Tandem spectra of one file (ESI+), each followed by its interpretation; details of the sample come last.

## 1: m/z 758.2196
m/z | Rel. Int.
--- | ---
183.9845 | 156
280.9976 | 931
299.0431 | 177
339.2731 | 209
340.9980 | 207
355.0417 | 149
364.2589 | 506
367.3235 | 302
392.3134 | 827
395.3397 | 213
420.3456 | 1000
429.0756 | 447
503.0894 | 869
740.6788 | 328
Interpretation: Likely siloxane background ion. A better scan would help confirm this. Confidence 0.93. It comes off at 3824 s.

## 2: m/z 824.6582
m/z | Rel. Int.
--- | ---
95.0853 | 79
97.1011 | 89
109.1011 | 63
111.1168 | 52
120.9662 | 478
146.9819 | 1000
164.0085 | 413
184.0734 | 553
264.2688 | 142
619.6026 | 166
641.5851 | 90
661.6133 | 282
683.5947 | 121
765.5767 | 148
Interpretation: Low-mass fragments fit 111.1168 C8H15+, 109.1011 C8H13+, 97.1011 C7H13+, 95.0853 C7H11+. Formula: undetermined. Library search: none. It comes off at 3839 s.

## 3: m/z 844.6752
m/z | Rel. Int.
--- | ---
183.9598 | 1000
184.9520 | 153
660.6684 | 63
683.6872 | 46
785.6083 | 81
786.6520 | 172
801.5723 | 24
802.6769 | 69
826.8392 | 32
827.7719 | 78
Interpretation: Tentative composition C48H95NO8P+. A better scan would help confirm this. Some main peaks are unassigned, so the spectrum may be mixed. It comes off at 3865 s.

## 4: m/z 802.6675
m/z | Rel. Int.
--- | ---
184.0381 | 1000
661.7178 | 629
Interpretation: A weak lead: PC O-38:1, C46H92NO7P, [M+H]+. Another ion of the same compound would help confirm this. Confidence 0.53. It comes off at 3868 s.

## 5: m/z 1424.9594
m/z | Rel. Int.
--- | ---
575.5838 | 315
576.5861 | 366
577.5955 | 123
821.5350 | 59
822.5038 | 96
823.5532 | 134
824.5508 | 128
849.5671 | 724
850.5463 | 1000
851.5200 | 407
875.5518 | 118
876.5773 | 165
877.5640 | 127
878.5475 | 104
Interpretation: Tentative composition C77H142NaO17P2+. The selected precursor is its M+1 isotope peak. It comes off at 3948 s.

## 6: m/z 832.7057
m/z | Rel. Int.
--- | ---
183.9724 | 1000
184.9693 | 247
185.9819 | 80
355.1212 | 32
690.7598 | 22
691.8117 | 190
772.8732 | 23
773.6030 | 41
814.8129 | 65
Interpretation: Tentative composition C48H97NO7P+. The selected precursor is its M+2 isotope peak. It comes off at 3994 s.

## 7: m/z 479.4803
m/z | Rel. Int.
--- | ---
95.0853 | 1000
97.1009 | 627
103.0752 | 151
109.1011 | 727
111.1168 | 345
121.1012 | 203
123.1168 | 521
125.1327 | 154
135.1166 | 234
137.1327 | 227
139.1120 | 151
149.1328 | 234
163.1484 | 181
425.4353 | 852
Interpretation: Assigned ions: 425.4353 C28H57O2+, 109.1011 C8H13+, 97.1009 C7H13+, 95.0853 C7H11+. Tentative composition C32H63O2+. Confidence 0.58. It comes off at 4071 s.

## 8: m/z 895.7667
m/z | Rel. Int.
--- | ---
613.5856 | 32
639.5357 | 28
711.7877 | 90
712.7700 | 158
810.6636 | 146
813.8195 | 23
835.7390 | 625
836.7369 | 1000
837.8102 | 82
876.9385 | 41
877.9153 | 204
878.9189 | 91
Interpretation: Tentative composition C53H103N2O8+. Another ion of the same compound would help confirm this. Confidence 0.66. It comes off at 4088 s.

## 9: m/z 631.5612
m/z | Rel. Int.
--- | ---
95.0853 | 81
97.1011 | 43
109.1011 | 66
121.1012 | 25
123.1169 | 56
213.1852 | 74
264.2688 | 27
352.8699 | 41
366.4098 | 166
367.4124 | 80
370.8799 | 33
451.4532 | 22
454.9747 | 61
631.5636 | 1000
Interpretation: Low-mass fragments fit 123.1169 C9H15+, 121.1012 C9H13+, 109.1011 C8H13+, 97.1011 C7H13+, 95.0853 C7H11+. Formula: undetermined. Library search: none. It comes off at 4123 s.

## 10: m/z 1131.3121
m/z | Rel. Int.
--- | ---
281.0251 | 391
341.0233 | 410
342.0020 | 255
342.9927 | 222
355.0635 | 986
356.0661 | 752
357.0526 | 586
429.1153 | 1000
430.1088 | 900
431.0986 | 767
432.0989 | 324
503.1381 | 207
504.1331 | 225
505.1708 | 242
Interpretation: Likely siloxane background ion. A better scan would help confirm this. Confidence 0.93. It comes off at 4135 s.

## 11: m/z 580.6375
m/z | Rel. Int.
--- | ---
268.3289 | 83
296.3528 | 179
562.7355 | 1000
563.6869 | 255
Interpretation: Likely inorganic or metal-containing ion. Confidence 0.80. It comes off at 4164 s.

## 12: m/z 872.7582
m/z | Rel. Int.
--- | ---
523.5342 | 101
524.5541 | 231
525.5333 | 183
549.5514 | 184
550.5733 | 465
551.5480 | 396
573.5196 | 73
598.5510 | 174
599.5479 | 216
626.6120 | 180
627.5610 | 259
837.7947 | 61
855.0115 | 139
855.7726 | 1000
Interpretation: The ion is C55H100NO6+. The selected precursor is its M+2 isotope peak. It comes off at 4179 s.

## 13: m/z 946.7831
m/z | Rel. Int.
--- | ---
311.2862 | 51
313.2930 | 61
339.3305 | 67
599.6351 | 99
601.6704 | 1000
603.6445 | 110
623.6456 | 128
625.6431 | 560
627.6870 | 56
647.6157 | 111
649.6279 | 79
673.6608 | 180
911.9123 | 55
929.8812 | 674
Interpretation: Peaks explained: 647.6157 C46H79O+, 603.6445 C42H83O+. Tentative composition C61H104NO6+. It comes off at 4185 s.

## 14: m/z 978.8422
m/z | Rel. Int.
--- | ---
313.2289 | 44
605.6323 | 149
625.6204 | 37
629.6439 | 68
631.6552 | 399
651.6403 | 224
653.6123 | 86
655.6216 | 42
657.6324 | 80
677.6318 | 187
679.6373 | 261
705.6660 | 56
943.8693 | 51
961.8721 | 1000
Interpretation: Tentative composition C63H112NO6+. A better scan would help confirm this. It comes off at 4282 s.

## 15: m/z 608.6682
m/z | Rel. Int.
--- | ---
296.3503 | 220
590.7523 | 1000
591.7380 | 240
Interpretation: Tentative composition C41H86NO+. It comes off at 4308 s.

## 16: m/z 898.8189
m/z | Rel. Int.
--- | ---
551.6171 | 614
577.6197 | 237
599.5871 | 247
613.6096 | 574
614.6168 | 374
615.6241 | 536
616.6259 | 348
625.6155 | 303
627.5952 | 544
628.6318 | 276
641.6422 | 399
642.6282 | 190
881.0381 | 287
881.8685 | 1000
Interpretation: Tentative composition C58H108NO5+. A better scan would help confirm this. It comes off at 4326 s.

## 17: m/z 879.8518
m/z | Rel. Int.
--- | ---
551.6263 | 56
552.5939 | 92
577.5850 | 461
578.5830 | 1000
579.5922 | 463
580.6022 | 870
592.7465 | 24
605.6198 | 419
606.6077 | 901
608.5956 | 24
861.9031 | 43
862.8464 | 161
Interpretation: Tentative composition C56H112NO5+. The selected precursor is its M+1 isotope peak. It comes off at 4393 s.

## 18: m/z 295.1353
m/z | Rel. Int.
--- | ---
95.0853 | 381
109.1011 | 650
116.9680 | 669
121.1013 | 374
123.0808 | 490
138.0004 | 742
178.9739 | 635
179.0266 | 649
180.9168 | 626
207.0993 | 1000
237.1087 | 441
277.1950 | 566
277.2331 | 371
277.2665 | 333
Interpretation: Low-mass fragments fit 123.0808 C8H11O+, 121.1013 C9H13+, 109.1011 C8H13+, 95.0853 C7H11+. Formula: undetermined. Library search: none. It comes off at 4531 s.

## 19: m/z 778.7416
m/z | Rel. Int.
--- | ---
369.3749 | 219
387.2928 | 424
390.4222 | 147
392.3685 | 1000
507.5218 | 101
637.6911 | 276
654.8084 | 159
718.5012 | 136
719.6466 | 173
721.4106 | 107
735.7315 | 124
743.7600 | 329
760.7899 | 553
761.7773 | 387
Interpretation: Tentative composition C53H96NO2+. It comes off at 4539 s.

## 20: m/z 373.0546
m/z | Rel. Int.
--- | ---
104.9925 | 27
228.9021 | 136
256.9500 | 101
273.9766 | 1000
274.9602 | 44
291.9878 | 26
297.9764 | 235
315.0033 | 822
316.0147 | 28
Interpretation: Likely inorganic or metal-containing ion. Confidence 0.80. It comes off at 4619 s.

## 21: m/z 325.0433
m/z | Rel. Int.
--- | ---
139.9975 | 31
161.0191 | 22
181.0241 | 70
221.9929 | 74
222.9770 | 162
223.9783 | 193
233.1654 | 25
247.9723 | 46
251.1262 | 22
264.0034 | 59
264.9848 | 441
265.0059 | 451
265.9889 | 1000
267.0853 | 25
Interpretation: Reads as calcium adduct ion (CaC16H15NO2S+). Confidence 0.63. It comes off at 4715 s.

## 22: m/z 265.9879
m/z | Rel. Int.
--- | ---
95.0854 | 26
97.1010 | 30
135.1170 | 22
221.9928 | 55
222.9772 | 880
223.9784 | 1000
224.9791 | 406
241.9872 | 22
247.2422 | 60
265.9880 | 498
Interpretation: Likely inorganic or metal-containing ion. Confidence 0.80. It comes off at 4724 s.

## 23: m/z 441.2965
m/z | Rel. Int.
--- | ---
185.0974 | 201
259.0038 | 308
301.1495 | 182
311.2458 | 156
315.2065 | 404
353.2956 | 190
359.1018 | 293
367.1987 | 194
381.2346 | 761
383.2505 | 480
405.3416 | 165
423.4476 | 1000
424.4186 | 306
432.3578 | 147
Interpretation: Tentative composition C26H42NaO4+. Another ion of the same compound would help confirm this. Some main peaks are unassigned, so the spectrum may be mixed. It comes off at 4748 s.

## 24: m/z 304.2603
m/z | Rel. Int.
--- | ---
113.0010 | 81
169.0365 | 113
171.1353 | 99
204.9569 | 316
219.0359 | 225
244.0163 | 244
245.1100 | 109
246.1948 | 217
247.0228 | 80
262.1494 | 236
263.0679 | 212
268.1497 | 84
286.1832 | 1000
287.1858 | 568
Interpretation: Tentative composition C18H35NNaO+. Another ion of the same compound would help confirm this. Some main peaks are unassigned, so the spectrum may be mixed. It comes off at 4856 s.

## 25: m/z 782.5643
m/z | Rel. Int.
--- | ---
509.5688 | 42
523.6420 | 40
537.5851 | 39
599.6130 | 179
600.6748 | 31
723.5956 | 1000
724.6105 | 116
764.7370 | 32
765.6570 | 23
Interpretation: The ion is C42H82NNaO8P+. A better scan would help confirm this. It comes off at 4925 s.

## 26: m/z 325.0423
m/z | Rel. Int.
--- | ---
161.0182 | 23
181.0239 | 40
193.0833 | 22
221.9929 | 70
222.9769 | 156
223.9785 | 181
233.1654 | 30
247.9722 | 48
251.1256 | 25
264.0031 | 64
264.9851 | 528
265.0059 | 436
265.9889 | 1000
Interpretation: Reads as calcium adduct ion (CaC16H15NO2S+). Confidence 0.63. It comes off at 4938 s.

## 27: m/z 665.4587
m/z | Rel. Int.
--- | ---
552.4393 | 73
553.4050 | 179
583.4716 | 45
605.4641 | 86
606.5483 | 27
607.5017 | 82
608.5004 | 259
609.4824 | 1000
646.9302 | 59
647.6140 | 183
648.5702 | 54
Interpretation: Tentative composition C42H64O4P+. The selected precursor is its M+2 isotope peak. It comes off at 5011 s.

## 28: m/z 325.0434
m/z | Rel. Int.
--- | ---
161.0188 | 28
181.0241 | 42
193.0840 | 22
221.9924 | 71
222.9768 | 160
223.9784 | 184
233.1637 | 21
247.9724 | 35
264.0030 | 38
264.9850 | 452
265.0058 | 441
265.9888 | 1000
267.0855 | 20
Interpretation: Reads as calcium adduct ion (CaC16H15NO2S+). Confidence 0.63. It comes off at 5039 s.

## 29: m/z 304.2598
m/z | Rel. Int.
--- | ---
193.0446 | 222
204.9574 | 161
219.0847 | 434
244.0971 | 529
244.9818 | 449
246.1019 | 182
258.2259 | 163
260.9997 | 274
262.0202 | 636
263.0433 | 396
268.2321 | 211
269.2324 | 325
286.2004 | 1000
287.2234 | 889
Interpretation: Tentative composition C18H35NNaO+. Another ion of the same compound would help confirm this. Some main peaks are unassigned, so the spectrum may be mixed. It comes off at 5240 s.

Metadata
Source: Homo sapiens
Instrument: LTQ Orbitrap Velos
Preparation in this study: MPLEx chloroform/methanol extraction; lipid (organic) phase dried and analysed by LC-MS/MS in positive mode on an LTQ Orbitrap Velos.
This injection: method: lipidomics, positive mode; time: 3 hours; treatment: MERS-CoV delta4b mutant infection; material: Calu-3 2B4 cells
Project: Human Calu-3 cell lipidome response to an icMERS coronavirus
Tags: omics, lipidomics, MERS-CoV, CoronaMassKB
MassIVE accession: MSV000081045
